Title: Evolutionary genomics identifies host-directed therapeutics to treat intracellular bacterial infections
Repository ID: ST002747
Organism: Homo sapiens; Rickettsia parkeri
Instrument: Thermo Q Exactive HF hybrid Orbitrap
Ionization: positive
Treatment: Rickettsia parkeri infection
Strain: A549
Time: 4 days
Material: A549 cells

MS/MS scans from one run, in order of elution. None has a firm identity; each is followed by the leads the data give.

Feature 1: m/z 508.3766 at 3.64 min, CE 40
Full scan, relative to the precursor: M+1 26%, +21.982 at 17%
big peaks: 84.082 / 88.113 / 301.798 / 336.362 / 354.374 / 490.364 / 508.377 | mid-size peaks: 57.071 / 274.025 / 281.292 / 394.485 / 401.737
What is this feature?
Low-mass fragments fit 88.113 C5H14N+, 84.082 C5H10N+.

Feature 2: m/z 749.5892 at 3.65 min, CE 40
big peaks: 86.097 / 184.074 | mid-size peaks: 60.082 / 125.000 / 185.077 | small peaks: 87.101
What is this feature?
Lipid PC 33:0 (C41H82NO8P, [M+H]+); chains and positions are not fixed. The selected precursor is its M+1 isotope peak. (p = 0.92) The spectrum may be mixed.

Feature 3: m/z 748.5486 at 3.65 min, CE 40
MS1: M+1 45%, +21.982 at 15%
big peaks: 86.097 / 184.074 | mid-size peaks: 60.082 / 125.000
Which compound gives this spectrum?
Probably PC 32:1;O, C40H78NO9P, as [M+H]+. (p = 0.81).
Annotated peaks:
184.074: C5H15NO4P+
125.000: C2H6O4P+
86.097: C5H12N+
60.082: C3H10N+

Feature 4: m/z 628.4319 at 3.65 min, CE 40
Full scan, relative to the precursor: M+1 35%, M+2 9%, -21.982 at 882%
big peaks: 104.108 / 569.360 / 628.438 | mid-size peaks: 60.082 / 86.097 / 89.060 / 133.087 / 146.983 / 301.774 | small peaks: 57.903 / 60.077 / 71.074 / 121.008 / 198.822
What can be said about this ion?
Probably LPC 24:1, C32H64NO7P, as [M+Na]+. (p = 0.89).
Annotated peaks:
628.438: C32H64NNaO7P+ precursor
569.360: C29H55NaO7P+ (loss of C3H9N)
146.983: C2H5NaO4P+
104.108: C5H14NO+
86.097: C5H12N+
60.082: C3H10N+

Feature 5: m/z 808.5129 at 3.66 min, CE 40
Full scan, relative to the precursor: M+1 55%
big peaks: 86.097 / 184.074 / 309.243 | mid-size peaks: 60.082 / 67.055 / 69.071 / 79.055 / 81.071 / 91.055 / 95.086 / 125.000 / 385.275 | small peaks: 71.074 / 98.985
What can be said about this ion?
Probably PS 38:6, C44H74NO10P, as [M+H]+. (p = 0.82).
Annotated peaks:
184.074: C5H15NO4P+
125.000: C2H6O4P+
95.086: C7H11+
91.055: C7H7+
86.097: C5H12N+
81.071: C6H9+
79.055: C6H7+
69.071: C5H9+
67.055: C5H7+
60.082: C3H10N+

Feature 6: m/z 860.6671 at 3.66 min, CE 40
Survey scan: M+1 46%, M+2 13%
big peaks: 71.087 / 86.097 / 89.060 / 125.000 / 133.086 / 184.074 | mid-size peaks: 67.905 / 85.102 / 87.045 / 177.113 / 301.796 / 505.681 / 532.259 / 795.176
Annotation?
Low-mass fragments fit 133.086 C6H13O3+, 89.060 C4H9O2+, 87.045 C4H7O2+, 86.097 C5H12N+, 85.102 C6H13+.

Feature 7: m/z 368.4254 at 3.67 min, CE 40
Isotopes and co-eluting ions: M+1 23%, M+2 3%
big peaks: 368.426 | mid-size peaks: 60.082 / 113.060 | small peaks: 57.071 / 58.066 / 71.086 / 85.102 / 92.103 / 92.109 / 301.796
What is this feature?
Likely docosyl(trimethyl)azanium, CCCCCCCCCCCCCCCCCCCCCC[N+](C)(C)C or a close isomer (C25H54N, [M]+). Class: Organonitrogen compounds. (p = 0.71).
Annotated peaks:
368.426: C25H54N+ precursor
85.102: C6H13+
71.086: C5H11+
60.082: C3H10N+
58.066: C3H8N+
57.071: C4H9+
Candidates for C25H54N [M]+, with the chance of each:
docosyl(trimethyl)azanium, CCCCCCCCCCCCCCCCCCCCCC[N+](C)(C)C (0.71)
other (0.29)

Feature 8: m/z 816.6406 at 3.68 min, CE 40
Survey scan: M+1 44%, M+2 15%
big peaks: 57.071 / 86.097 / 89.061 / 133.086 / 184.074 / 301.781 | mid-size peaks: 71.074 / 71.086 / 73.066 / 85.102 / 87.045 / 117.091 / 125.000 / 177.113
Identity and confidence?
Low-mass fragments fit 89.061 C4H9O2+, 87.045 C4H7O2+, 86.097 C5H12N+, 85.102 C6H13+, 71.086 C5H11+, 57.071 C4H9+.
